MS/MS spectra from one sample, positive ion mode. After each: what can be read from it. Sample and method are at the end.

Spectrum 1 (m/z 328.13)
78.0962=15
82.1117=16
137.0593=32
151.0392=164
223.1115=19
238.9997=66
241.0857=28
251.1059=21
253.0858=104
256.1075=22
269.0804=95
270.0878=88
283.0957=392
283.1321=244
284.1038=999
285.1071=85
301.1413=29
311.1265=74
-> No annotation. Elutes at 229 s.

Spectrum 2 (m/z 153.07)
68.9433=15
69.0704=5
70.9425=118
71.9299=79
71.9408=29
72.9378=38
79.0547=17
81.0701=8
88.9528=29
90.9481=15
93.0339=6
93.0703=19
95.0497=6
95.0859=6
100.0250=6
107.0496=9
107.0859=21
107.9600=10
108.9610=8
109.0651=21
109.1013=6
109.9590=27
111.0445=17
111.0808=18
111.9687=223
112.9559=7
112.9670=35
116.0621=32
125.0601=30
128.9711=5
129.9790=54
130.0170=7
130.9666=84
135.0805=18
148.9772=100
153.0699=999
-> Not annotated. Elutes at 231 s.

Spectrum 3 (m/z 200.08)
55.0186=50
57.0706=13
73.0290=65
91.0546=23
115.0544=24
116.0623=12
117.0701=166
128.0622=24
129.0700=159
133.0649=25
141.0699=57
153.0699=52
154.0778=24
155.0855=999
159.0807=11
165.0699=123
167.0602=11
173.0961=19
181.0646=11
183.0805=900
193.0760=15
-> Small ions: 129.0700 C10H9+. Elutes at 231 s.

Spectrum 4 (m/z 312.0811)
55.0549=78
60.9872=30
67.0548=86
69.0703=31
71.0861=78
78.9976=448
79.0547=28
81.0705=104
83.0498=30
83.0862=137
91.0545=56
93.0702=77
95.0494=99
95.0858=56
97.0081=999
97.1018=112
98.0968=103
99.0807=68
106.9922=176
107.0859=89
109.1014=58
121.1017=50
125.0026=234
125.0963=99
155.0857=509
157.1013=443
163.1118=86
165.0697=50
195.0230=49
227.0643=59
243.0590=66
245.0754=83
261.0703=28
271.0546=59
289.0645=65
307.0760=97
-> Small ions: 157.1013 C12H13+, 155.0857 C12H11+, 109.1014 C8H13+, 107.0859 C8H11+, 99.0807 C6H11O+, 98.0968 C6H12N+, 97.1018 C7H13+, 95.0858 C7H11+, 95.0494 C6H7O+, 93.0702 C7H9+, 91.0545 C7H7+, 83.0862 C6H11+, 81.0705 C6H9+, 71.0861 C5H11+, 67.0548 C5H7+, 55.0549 C4H7+. Elutes at 231 s.

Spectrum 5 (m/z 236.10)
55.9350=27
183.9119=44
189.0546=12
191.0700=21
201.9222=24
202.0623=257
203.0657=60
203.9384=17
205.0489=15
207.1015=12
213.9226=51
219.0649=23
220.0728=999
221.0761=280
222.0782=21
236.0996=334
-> Ion C13H15O4+, likely [M+H]+ of C13H14O4; structure open. What was isolated is the M+1 isotope of that ion. Estimated probability 0.85. Elutes at 239 s.

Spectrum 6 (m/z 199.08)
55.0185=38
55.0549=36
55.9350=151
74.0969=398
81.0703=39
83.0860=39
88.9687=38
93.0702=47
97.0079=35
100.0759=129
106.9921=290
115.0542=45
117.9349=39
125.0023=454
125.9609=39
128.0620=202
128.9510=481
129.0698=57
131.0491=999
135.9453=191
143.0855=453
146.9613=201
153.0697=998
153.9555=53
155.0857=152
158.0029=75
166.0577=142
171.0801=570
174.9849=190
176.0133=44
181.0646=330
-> Unassigned. Elutes at 241 s.

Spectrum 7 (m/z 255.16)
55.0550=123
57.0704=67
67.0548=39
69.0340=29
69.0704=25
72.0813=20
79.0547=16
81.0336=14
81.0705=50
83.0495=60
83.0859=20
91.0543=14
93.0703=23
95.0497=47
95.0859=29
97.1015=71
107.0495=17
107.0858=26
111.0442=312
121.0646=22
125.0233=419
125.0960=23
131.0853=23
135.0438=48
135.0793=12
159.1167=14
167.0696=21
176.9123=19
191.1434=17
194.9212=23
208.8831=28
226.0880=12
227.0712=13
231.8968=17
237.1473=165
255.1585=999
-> Small ions: 125.0960 C8H13O+, 125.0233 C6H5O3+, 121.0646 C8H9O+, 111.0442 C6H7O2+, 107.0858 C8H11+, 97.1015 C7H13+, 95.0859 C7H11+, 95.0497 C6H7O+, 93.0703 C7H9+, 83.0495 C5H7O+, 81.0705 C6H9+, 69.0704 C5H9+, 69.0340 C4H5O+, 67.0548 C5H7+, 57.0704 C4H9+. Elutes at 247 s.

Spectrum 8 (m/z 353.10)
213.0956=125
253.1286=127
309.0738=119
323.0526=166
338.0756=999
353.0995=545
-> Not annotated. Elutes at 248 s.

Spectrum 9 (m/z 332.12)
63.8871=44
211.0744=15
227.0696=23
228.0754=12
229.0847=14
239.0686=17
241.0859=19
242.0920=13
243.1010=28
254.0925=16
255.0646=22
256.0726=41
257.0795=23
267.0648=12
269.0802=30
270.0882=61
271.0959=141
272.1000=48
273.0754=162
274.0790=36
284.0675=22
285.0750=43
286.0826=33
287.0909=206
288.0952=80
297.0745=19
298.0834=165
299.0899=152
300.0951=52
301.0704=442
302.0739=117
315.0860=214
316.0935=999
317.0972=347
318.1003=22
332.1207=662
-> Ion C18H19O6+, likely [M+H]+ of C18H18O6; structure open. What was isolated is the M+1 isotope of that ion. Estimated probability 0.70. Elutes at 249 s.

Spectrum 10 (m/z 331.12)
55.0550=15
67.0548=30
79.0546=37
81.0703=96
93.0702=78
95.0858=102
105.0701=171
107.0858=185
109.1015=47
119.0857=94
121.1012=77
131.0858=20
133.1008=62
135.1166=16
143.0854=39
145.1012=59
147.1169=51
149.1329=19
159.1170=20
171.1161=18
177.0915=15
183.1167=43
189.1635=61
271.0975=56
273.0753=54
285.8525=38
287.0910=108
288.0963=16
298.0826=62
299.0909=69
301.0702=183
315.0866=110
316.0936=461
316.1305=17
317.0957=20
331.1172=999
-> Small ions: 147.1169 C11H15+, 145.1012 C11H13+, 143.0854 C11H11+, 121.1012 C9H13+, 119.0857 C9H11+, 109.1015 C8H13+, 107.0858 C8H11+, 105.0701 C8H9+, 95.0858 C7H11+, 93.0702 C7H9+, 81.0703 C6H9+, 79.0546 C6H7+, 67.0548 C5H7+. Elutes at 251 s.

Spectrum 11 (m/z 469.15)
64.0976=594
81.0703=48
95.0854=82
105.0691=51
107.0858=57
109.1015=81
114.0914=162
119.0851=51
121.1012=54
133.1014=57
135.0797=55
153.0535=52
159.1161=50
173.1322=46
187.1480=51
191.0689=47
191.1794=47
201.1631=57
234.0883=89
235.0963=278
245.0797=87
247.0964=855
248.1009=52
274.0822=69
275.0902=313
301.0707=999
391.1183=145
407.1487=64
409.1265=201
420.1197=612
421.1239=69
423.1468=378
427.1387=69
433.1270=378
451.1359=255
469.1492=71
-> Small ions: 133.1014 C10H13+, 121.1012 C9H13+, 114.0914 C6H12NO+, 109.1015 C8H13+, 107.0858 C8H11+, 95.0854 C7H11+. Elutes at 261 s.

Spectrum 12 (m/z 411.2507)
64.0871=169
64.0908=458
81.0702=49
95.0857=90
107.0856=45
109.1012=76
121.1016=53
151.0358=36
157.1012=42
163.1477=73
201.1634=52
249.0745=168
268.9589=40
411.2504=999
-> Small ions: 157.1012 C12H13+, 121.1016 C9H13+, 109.1012 C8H13+, 107.0856 C8H11+, 95.0857 C7H11+, 81.0702 C6H9+. Elutes at 261 s.

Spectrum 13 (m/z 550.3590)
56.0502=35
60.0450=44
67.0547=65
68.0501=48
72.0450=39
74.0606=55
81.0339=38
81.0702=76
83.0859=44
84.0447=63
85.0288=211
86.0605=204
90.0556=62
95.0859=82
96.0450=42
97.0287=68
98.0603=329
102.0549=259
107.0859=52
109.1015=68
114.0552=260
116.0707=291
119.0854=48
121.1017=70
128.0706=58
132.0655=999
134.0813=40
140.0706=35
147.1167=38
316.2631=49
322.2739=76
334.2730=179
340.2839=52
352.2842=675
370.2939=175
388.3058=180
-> Small ions: 132.0655 C5H10NO3+, 128.0706 C6H10NO2+, 121.1017 C9H13+, 116.0707 C5H10NO2+, 114.0552 C5H8NO2+, 109.1015 C8H13+, 107.0859 C8H11+, 102.0549 C4H8NO2+, 98.0603 C5H8NO+, 97.0287 C5H5O2+, 95.0859 C7H11+, 90.0556 C3H8NO2+, 86.0605 C4H8NO+, 85.0288 C4H5O2+, 84.0447 C4H6NO+, 81.0702 C6H9+, 74.0606 C3H8NO+, 67.0547 C5H7+. Elutes at 261 s.

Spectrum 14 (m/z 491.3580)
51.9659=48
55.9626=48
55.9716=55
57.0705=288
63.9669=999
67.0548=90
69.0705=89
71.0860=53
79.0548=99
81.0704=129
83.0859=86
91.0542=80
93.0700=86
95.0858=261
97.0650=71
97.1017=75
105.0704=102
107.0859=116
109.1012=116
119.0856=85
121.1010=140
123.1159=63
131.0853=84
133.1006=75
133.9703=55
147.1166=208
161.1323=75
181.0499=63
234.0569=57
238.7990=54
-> Small ions: 161.1323 C12H17+, 147.1166 C11H15+, 131.0853 C10H11+, 121.1010 C9H13+, 119.0856 C9H11+, 109.1012 C8H13+, 107.0859 C8H11+, 105.0704 C8H9+, 97.1017 C7H13+, 97.0650 C6H9O+, 95.0858 C7H11+, 93.0700 C7H9+, 91.0542 C7H7+, 83.0859 C6H11+, 81.0704 C6H9+, 79.0548 C6H7+, 71.0860 C5H11+, 69.0705 C5H9+, 67.0548 C5H7+, 57.0705 C4H9+. Elutes at 264 s.

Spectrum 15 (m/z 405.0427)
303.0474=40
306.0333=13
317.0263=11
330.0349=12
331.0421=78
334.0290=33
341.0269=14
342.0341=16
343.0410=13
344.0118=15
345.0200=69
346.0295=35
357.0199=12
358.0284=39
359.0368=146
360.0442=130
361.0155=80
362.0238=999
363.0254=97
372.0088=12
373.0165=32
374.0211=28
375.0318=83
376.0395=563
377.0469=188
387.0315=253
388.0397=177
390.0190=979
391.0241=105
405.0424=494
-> Unknown. Elutes at 267 s.

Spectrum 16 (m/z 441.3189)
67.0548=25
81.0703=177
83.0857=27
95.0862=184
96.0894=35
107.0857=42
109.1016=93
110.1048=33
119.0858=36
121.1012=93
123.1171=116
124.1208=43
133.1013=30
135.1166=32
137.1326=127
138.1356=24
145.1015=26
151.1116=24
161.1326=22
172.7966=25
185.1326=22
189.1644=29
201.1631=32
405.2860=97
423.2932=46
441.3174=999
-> Small ions: 161.1326 C12H17+, 145.1015 C11H13+, 137.1326 C10H17+, 135.1166 C10H15+, 133.1013 C10H13+, 123.1171 C9H15+, 121.1012 C9H13+, 119.0858 C9H11+, 109.1016 C8H13+, 107.0857 C8H11+, 95.0862 C7H11+, 83.0857 C6H11+, 81.0703 C6H9+, 67.0548 C5H7+. Elutes at 268 s.

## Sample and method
Organism: Euphorbiaceae
Mass spectrometer: Q-Exactive Plus
Preparation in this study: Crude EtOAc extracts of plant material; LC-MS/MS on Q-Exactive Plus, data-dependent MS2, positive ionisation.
This injection: method: Q-Exactive Plus, ddMS2, positive mode; material: plant crude extract; setting: New Caledonia; extract: ethyl acetate
Data set: New Caledonian Euphorbiaceae part2
